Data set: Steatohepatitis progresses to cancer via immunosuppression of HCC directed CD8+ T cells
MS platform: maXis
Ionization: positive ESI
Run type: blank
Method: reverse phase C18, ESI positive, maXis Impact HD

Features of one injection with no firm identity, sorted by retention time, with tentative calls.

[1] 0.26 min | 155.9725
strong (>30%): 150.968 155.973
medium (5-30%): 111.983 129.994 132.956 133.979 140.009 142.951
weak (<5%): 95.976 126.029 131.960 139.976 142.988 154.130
Reads as inorganic or metal-containing ion. (p = 0.80)

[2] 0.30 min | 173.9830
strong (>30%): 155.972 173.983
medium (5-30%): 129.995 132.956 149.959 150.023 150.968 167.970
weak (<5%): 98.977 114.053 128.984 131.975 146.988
Reads as inorganic or metal-containing ion. (p = 0.80)

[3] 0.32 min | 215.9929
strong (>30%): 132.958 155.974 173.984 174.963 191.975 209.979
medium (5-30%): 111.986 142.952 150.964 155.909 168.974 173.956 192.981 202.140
Reads as inorganic or metal-containing ion. (p = 0.80)

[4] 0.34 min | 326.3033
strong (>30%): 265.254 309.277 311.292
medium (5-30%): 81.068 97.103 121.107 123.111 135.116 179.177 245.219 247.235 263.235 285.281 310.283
Tentative composition C20H40NO2+.

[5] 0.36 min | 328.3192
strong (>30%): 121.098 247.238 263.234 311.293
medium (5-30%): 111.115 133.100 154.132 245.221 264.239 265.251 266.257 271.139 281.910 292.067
Tentative composition C20H42NO2+. Some main peaks are unassigned, so the spectrum may be mixed.

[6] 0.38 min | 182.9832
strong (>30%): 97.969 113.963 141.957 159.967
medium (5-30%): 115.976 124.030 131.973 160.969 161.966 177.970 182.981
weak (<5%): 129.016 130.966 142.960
Reads as inorganic or metal-containing ion. (p = 0.80)

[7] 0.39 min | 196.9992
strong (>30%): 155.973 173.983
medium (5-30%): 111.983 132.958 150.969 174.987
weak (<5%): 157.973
Reads as inorganic or metal-containing ion. (p = 0.80)

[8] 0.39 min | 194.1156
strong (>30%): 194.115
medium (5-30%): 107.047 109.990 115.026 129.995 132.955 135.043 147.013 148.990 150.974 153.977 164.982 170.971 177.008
Tentative composition C11H16NO2+. A better scan would help confirm this.

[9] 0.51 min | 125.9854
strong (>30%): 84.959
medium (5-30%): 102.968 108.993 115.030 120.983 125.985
Likely calcium adduct ion: CaC3H4NO2+. (p = 0.89)

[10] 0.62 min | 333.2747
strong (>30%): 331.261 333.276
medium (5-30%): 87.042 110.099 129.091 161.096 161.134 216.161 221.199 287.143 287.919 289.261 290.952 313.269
Tentative composition C22H37O2+. A better scan would help confirm this.

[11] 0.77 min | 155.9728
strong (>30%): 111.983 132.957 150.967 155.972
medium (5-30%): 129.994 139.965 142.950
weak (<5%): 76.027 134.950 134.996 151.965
Reads as inorganic or metal-containing ion. (p = 0.80)

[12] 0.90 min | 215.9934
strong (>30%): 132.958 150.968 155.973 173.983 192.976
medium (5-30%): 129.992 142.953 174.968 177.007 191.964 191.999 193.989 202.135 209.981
Reads as inorganic or metal-containing ion. (p = 0.80)

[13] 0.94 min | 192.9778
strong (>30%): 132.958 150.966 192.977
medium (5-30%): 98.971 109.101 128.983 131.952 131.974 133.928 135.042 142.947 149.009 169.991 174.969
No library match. Formula: undetermined. Mass differences fit C2H2O to 150.966, C2H4O2 to 132.958.

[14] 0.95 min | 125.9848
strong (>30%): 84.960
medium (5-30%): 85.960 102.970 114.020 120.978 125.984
Likely calcium adduct ion: CaC3H4NO2+. (p = 0.89)

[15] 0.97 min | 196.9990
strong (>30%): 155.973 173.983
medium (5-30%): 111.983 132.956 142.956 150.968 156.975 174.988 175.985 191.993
Reads as inorganic or metal-containing ion. (p = 0.80)

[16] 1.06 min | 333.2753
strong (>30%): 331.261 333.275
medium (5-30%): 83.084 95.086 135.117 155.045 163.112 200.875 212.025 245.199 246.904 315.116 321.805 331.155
Ion formula C20H38NaO2+; adduct and structure open. This ion alone may not settle the call.

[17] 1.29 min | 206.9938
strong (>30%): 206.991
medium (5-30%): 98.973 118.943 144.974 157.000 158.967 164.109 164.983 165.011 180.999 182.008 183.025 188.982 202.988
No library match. Formula: undetermined. Mass differences fit H2O to 188.982, C2H2O to 164.983.

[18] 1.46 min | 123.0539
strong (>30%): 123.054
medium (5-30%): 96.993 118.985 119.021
Tentative composition C6H7N2O+. A better scan would help confirm this.

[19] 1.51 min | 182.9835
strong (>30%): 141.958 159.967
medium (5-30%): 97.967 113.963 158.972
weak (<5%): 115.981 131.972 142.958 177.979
Reads as inorganic or metal-containing ion. (p = 0.80)

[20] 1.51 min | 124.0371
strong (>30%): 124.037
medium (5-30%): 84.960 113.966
Reads as inorganic or metal-containing ion. A better scan would help confirm this. (p = 0.78)

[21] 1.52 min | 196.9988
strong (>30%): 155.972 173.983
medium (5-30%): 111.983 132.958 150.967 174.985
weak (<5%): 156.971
Reads as inorganic or metal-containing ion. (p = 0.80)

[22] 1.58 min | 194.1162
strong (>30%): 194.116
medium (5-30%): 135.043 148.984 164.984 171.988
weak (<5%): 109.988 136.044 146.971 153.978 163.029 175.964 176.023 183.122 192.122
Tentative composition C11H16NO2+. A better scan would help confirm this.

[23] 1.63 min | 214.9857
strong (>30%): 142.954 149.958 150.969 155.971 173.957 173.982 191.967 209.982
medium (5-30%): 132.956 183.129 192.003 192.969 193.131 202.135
Reads as inorganic or metal-containing ion. A better scan would help confirm this. (p = 0.75)

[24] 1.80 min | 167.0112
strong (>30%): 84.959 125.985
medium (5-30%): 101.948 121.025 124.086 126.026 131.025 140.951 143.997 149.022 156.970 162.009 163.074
Reads as inorganic or metal-containing ion. (p = 0.80)

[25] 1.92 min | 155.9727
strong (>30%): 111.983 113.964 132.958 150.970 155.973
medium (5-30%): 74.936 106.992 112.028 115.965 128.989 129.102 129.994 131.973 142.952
Reads as inorganic or metal-containing ion. (p = 0.80)

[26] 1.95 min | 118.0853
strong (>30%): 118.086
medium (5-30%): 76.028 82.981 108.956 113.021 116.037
Tentative composition C5H12NO2+.

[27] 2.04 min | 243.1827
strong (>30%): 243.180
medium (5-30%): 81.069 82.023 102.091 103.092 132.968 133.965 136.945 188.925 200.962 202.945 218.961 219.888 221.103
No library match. Formula: undetermined.

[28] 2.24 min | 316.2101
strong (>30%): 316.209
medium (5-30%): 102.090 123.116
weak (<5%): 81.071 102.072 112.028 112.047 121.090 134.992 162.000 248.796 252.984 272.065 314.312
Likely formula C16H29NO5 ([M+H]+, ion C16H30NO5+). A better scan would help confirm this. (p = 0.85).
Peak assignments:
  81.071 C6H9+
  102.090 C5H12NO+
  123.116 C9H15+
  316.209 C16H30NO5+ precursor
Possible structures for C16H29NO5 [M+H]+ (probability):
  0.09 COC(=O)CCC(=O)OCCN1C(C)(C)CC(O)CC1(C)C
  0.03 CC1(C)CC(OC(=O)CCCC(=O)O)CC(C)(C)N1CCO (in silico)
  0.88 none of these

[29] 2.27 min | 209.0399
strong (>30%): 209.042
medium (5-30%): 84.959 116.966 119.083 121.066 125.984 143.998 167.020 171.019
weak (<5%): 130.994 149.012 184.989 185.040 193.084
Tentative composition C8H10NaO5+. This ion alone may not settle the call.
